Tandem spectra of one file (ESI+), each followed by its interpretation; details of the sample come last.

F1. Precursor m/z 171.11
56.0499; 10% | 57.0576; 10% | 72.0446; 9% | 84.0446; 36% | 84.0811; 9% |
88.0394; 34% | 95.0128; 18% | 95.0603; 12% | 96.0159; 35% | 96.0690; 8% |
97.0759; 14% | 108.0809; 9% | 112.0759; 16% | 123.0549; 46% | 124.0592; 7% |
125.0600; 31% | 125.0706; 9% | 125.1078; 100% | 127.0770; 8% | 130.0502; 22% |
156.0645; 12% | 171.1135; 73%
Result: Fragments with one fitting formula: 125.0706 C6H9N2O+, 97.0759 C5H9N2+, 95.0603 C5H7N2+. Elutes at 444 s.

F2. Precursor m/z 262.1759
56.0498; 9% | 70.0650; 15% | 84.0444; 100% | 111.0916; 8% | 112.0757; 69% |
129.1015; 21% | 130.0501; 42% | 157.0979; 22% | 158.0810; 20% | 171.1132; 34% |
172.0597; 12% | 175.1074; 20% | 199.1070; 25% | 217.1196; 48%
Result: Fragments with one fitting formula: 171.1132 C8H15N2O2+, 158.0810 C7H12NO3+, 130.0501 C5H8NO3+, 112.0757 C6H10NO+, 111.0916 C6H11N2+, 84.0444 C4H6NO+, 70.0650 C4H8N+, 56.0498 C3H6N+. Possible markers: 84.0444 (glutamate or glutamine fragment), 70.0650 (proline immonium). Elutes at 442 s.

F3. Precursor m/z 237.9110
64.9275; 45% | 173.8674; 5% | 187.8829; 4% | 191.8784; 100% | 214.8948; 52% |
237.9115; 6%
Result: Likely inorganic or metal-containing ion. Elutes at 442 s.

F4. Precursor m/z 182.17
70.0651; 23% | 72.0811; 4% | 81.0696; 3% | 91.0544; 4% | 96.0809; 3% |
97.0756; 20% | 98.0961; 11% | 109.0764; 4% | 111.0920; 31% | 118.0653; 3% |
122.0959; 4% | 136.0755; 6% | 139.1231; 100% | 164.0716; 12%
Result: No annotation. Elutes at 440 s.

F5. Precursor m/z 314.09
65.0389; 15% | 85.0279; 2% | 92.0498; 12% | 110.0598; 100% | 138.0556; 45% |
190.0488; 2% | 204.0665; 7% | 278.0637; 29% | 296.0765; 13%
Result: Fragments with one fitting formula: 110.0598 C6H8NO+, 92.0498 C6H6N+, 65.0389 C5H5+. Elutes at 440 s.

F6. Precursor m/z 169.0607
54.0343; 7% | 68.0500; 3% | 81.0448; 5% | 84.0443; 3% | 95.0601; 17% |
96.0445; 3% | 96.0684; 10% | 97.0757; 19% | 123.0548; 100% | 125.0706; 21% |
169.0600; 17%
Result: Fragments with one fitting formula: 125.0706 C6H9N2O+, 97.0757 C5H9N2+, 95.0601 C5H7N2+, 54.0343 C3H4N+. Elutes at 445 s.

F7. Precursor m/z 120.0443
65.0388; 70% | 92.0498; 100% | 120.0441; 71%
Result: Fragments with one fitting formula: 92.0498 C6H6N+, 65.0388 C5H5+. Elutes at 438 s.

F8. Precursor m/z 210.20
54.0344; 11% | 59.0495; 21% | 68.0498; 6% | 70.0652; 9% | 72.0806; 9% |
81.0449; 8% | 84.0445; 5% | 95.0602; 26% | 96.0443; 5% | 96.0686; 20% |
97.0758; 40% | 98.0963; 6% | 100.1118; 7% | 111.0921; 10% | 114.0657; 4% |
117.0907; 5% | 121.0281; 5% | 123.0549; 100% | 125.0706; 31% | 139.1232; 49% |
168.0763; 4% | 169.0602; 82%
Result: Unassigned. Elutes at 440 s.

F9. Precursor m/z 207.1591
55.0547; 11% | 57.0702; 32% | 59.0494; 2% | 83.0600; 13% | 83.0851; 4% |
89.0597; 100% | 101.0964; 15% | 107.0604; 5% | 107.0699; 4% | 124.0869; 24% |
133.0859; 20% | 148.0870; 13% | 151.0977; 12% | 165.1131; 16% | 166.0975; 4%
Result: Fragments with one fitting formula: 165.1131 C8H13N4+, 151.0977 C7H11N4+, 148.0870 C8H10N3+, 133.0859 C6H13O3+, 124.0869 C6H10N3+, 107.0604 C6H7N2+, 101.0964 C6H13O+, 89.0597 C4H9O2+, 83.0600 C4H7N2+, 57.0702 C4H9+. Possible markers: 133.0859 (polyethylene glycol unit), 89.0597 (polyethylene glycol unit). Elutes at 444 s.

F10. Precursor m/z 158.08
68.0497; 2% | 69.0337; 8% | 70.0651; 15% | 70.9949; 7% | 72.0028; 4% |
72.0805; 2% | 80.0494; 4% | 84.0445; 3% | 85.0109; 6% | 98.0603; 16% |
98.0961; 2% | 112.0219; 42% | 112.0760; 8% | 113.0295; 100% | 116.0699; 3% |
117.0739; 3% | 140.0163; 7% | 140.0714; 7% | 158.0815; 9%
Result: Fragments with one fitting formula: 112.0760 C6H10NO+, 98.0603 C5H8NO+, 70.0651 C4H8N+, 69.0337 C4H5O+. Possible markers: 70.0651 (proline immonium). Elutes at 438 s.

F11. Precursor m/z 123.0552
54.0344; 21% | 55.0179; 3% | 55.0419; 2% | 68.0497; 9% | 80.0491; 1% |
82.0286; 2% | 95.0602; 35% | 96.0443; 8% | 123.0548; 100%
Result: Fragments with one fitting formula: 96.0443 C5H6NO+, 95.0602 C5H7N2+, 68.0497 C4H6N+, 55.0179 C3H3O+. Elutes at 441 s.

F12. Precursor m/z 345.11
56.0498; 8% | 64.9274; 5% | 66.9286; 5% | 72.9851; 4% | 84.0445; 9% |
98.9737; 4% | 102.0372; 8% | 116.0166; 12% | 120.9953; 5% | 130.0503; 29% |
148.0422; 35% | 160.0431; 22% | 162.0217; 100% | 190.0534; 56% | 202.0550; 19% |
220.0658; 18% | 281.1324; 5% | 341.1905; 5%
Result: Fragments with one fitting formula: 130.0503 C5H8NO3+, 84.0445 C4H6NO+, 56.0498 C3H6N+. Elutes at 443 s.

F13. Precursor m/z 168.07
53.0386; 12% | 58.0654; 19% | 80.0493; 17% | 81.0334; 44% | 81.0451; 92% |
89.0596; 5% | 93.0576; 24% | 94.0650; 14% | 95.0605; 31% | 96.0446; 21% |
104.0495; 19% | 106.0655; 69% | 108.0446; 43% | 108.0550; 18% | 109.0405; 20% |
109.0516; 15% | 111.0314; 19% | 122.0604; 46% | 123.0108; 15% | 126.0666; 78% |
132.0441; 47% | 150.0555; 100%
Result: Fragments with one fitting formula: 106.0655 C7H8N+, 95.0605 C5H7N2+, 94.0650 C6H8N+, 89.0596 C4H9O2+, 58.0654 C3H8N+. Elutes at 438 s.

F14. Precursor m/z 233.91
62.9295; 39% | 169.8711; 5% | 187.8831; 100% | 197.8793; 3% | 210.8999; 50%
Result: Likely inorganic or metal-containing ion. Elutes at 443 s.

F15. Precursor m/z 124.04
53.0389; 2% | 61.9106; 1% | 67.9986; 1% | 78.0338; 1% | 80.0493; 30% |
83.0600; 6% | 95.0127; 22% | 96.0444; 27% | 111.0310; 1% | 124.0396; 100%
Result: Fragments with one fitting formula: 96.0444 C5H6NO+, 95.0127 C5H3O2+, 80.0493 C5H6N+, 53.0389 C4H5+. Elutes at 438 s.

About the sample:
Source: Homo sapiens
MS platform: Q Exactive
Preparation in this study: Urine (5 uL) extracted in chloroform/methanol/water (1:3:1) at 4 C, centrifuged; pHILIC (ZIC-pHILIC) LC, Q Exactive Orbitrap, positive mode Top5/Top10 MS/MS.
Method: pHILIC, Q Exactive, positive mode MS/MS
Extract: chloroform/methanol/water (1:3:1)
Smoking: NonSmoker
Material: urine
Clinical group: resistant hypertension patients
Data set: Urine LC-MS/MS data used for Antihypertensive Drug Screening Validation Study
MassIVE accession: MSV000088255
